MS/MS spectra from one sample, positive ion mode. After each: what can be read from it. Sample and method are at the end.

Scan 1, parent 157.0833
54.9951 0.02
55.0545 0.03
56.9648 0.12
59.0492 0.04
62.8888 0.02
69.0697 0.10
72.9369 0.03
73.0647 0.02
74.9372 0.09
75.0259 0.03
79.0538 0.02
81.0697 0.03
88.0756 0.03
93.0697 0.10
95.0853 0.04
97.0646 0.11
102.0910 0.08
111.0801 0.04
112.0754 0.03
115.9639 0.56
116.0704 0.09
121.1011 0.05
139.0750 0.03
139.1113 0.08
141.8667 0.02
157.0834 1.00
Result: Composition C6H14NaO3+; not identified further. This ion alone may not settle the call. Elutes at 9.6 min.

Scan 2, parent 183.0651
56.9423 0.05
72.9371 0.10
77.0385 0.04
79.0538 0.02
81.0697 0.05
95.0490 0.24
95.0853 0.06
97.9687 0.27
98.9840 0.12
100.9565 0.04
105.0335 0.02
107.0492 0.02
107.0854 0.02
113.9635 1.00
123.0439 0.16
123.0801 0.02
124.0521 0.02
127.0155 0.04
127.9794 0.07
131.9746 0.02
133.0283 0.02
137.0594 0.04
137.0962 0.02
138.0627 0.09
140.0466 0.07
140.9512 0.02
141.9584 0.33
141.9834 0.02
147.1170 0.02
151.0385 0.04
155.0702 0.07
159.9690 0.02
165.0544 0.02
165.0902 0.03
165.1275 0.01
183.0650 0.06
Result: Likely formula C9H10O4 ([M+H]+, ion C9H11O4+). Much of the strong signal is not assigned to this ion. Elutes at 9.6 min.

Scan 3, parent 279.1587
57.0701 0.07 = C4H9+
135.8235 0.01
138.9450 0.01
138.9586 0.03
142.1881 0.03
143.8406 0.01
143.8527 0.05
143.8684 0.04
148.1351 0.01
148.1482 0.02
149.0230 1.00 = C8H5O3+
149.9050 0.03
149.9180 0.01
150.0263 0.05
150.8206 0.02
162.1936 0.01
Result: Best ion formula, uncertain: C16H23O4+. This ion alone may not settle the call. Elutes at 9.7 min.

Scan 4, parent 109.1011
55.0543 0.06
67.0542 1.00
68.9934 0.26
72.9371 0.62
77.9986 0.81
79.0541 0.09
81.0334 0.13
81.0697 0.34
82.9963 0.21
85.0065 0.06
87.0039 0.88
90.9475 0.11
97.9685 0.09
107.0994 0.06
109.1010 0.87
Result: Best ion formula, uncertain: C8H13+. Elutes at 9.6 min.

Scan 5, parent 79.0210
52.2033 0.01
54.9575 0.01
61.0108 0.20 = C2H5S+ (loss of H2O)
62.0188 0.04
62.9899 0.01
63.9978 0.56
71.9733 0.01
79.0211 1.00 = C2H7OS+ precursor
Result: [M+H]+ of C2H6OS; probably Dimethyl sulfoxide, C[S+](C)[O-] or a near isomer. Elutes at 9.6 min.
Possible structures for C2H6OS [M+H]+ (probability): Dimethyl sulfoxide, C[S+](C)[O-] 45% | none of these 55%

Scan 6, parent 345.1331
75.0259 0.72
93.0363 0.03
95.0853 0.03
98.9841 0.04
117.0727 0.12
123.0801 0.03
137.0596 0.30 = C8H9O2+
147.0436 0.23 = C9H7O2+
147.1170 0.03
149.0592 0.04 = C9H9O2+
151.0388 1.00 = C8H7O3+
152.0427 0.03
161.0596 0.14 = C10H9O2+
163.0750 0.04 = C10H11O2+
167.0702 0.03
175.0750 0.18 = C11H11O2+
191.0706 0.05 = C11H11O3+
192.2380 0.03
193.0498 0.03
203.0702 0.09 = C12H11O3+
253.0866 0.24 = C16H13O3+ (loss of C3H8O3)
267.0645 0.03
270.0884 0.13
273.1132 0.04 = C16H17O4+ (loss of C3H4O2)
273.1872 0.03
284.1025 0.19
285.1119 0.13 = C17H17O4+ (loss of C2H4O2)
286.2190 0.29
291.1943 0.03
295.0628 0.04
295.0964 0.10 = C18H15O4+ (loss of CH6O2)
299.0904 0.04 = C17H15O5+ (loss of C2H6O)
304.2293 0.18
313.1085 0.04
327.0850 0.45
328.0865 0.04
Result: Best ion formula, uncertain: C19H21O6+. A better scan would help confirm this. Elutes at 9.8 min.

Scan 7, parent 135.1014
67.8966 0.02
67.9001 0.03
68.9983 0.02
69.0022 0.03
73.0646 1.00 = C4H9O+ (loss of C2H6O2)
74.0677 0.03
74.9186 0.05
80.9277 0.02
89.0594 0.22 = C4H9O2+ (loss of C2H6O)
89.8809 0.04
100.9964 0.02
104.0186 0.02
Result: Likely formula C6H14O3 ([M+H]+, ion C6H15O3+). Class: Organooxygen compounds. Elutes at 9.7 min.
Possible structures for C6H14O3 [M+H]+ (probability): 2-(2-Ethoxyethoxy)ethanol, CCOCCOCCO 22% | none of these 78%

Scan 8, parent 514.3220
89.0596 0.09 = C4H9O2+
125.0961 0.01
133.0859 0.05 = C6H13O3+
137.0596 0.12 = C8H9O2+
149.0598 0.01
151.0390 0.02
167.0705 0.04
179.0152 0.01
181.0308 0.01
186.2231 0.01
215.1277 1.00 = C11H19O4+
216.1316 0.05
259.1540 0.13 = C13H23O5+
303.1804 0.04
Result: Likely formula C23H44O11 ([M+NH4]+, ion C23H48NO11+). Elutes at 9.7 min.
Possible structures for C23H44O11 [M+NH4]+ (probability): O=C(O)CCCCCCCC(=O)OCCOCCOCCOCCOCCOCCOCCO (in silico) 15% | O=C(CCCCCCCC(=O)OCCOCCOCCOCCO)OCCOCCOCCO (in silico) 7% | none of these 78%

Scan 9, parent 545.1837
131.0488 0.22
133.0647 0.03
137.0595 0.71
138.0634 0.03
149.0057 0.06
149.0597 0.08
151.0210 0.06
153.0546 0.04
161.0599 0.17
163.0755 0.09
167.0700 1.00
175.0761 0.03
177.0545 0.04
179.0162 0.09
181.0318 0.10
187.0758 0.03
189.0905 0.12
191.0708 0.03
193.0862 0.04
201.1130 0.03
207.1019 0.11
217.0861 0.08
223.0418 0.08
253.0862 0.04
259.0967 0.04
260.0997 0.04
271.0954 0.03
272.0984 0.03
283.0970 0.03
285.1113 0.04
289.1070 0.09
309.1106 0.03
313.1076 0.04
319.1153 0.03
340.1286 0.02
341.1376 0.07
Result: Tentative formulas, best first: C28H33O9S+ (score 0.24, explains 100%). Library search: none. Elutes at 9.6 min.

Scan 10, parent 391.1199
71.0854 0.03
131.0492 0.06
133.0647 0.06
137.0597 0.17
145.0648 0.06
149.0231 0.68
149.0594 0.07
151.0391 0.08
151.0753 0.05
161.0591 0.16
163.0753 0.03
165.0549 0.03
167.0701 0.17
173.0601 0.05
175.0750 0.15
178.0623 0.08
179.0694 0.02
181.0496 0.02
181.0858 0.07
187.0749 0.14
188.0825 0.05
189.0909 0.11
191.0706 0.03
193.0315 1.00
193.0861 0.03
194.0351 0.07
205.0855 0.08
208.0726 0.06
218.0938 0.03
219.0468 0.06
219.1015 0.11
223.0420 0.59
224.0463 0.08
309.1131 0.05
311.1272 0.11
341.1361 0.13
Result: Tentative formulas, best first: C20H23O6S+ (score 0.37, explains 100%). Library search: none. Elutes at 9.6 min.

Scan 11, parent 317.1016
95.0857 0.07 = C7H11+
105.0694 0.13 = C8H9+
107.0853 0.12 = C8H11+
109.1012 0.08
119.0857 0.07 = C9H11+
121.1008 0.10 = C9H13+
123.1168 0.25
133.0643 0.23 = C9H9O+
133.1011 0.07 = C10H13+
137.0590 0.07 = C8H9O2+
143.0854 0.08 = C11H11+
145.1010 0.14 = C11H13+
147.1168 0.12
149.0594 1.00 = C9H9O2+
150.0632 0.09
151.0387 0.08 = C8H7O3+
151.0762 0.12 = C9H11O2+
155.0852 0.13 = C12H11+
159.1168 0.07
161.0595 0.08 = C10H9O2+
163.1116 0.25
175.1108 0.07
183.1173 0.11 = C14H15+
193.0492 0.23 = C10H9O4+
197.1334 0.12
209.1168 0.35
211.1484 0.33
213.1641 0.13
225.1619 0.07
239.0694 0.11 = C15H11O3+ (loss of C2H6O3)
253.1939 0.48
271.0966 0.08 = C16H15O4+ (loss of CH2O2)
271.2050 0.27
277.1785 0.08
299.0917 0.26 = C17H15O5+ (loss of H2O)
299.2002 0.11
Result: Best ion formula, uncertain: C17H17O6+. Elutes at 9.6 min.

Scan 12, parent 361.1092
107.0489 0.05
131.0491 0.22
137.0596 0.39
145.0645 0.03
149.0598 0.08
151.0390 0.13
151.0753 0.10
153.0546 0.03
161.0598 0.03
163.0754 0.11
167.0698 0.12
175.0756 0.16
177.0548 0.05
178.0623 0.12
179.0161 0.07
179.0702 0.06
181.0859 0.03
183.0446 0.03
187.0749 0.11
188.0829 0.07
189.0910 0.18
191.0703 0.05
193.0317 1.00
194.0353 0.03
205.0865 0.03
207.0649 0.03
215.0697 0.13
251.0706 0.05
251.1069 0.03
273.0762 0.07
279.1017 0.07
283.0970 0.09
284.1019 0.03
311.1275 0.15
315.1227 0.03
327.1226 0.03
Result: Likely calcium adduct ion: CaC15H26O5Cl+. Elutes at 9.6 min.

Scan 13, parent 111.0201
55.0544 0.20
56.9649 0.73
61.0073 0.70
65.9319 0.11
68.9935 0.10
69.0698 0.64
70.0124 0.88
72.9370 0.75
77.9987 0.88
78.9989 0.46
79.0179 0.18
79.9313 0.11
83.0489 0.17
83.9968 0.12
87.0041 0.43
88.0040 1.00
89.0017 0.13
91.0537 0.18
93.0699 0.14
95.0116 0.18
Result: Formula: undetermined. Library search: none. Elutes at 9.6 min.

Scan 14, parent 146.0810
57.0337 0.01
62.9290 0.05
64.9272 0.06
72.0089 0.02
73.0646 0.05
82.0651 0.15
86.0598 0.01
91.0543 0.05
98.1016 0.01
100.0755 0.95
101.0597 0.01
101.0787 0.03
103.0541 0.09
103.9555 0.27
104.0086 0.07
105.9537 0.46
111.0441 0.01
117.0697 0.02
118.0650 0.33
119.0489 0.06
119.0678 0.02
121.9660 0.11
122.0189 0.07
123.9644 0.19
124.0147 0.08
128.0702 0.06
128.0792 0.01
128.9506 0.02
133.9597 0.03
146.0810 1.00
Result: Likely formula C6H11NO3 ([M+H]+, ion C6H12NO3+). Elutes at 9.5 min.

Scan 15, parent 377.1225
95.0490 0.03
111.0787 0.03
113.0377 0.03
119.0494 0.05 = C8H7O+
131.0486 0.04 = C9H7O+
133.0654 0.04 = C9H9O+
137.0595 0.50 = C8H9O2+
144.1155 0.04
145.0642 0.06 = C10H9O+
149.0597 0.10 = C9H9O2+
150.1798 0.05
151.0388 0.10 = C8H7O3+
151.0750 1.00 = C9H11O2+
152.8943 0.08
163.0757 0.25 = C10H11O2+
167.0710 0.11 = C9H11O3+
177.0916 0.06 = C11H13O2+
189.0903 0.50 = C12H13O2+
196.8240 0.05
198.9623 0.04
205.0855 0.05 = C12H13O3+
207.1016 0.08 = C12H15O3+
215.0698 0.07 = C13H11O3+
227.1062 0.07 = C15H15O2+
253.0862 0.29 = C16H13O3+
255.1017 0.38 = C16H15O3+
270.0881 0.06
278.7831 0.05
285.1107 0.39 = C17H17O4+ (loss of C2H4O4)
287.1259 0.63 = C17H19O4+ (loss of C2H2O4)
296.3365 0.05
307.8225 0.05
313.1103 0.08
313.1441 0.19
367.9479 0.06
369.0667 0.06
Result: Best ion formula, uncertain: C19H21O8+. Elutes at 9.6 min.

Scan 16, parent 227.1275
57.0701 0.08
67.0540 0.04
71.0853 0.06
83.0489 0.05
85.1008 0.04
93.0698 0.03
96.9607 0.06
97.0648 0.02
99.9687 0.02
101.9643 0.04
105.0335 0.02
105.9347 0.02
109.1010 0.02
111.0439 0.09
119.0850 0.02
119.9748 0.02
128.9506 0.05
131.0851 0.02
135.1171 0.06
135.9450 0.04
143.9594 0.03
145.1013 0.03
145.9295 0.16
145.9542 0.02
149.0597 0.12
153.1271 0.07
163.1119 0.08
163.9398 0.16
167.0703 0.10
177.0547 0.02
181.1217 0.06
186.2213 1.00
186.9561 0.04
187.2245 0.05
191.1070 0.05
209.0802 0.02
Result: Composition C12H19O4+; not identified further. A better scan would help confirm this. Much of the strong signal is not assigned to this ion. Elutes at 9.6 min.

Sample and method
Listed for the study as a whole: Bacteria, Fungi
Instrument: Q Exactive Plus
Study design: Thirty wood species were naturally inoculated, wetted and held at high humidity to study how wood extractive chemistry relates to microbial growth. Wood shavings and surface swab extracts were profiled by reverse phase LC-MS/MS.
Material: wood shavings extract
Extract: 50% methanol soak
Method: reverse phase LC-MS/MS, Q Exactive Plus
Title: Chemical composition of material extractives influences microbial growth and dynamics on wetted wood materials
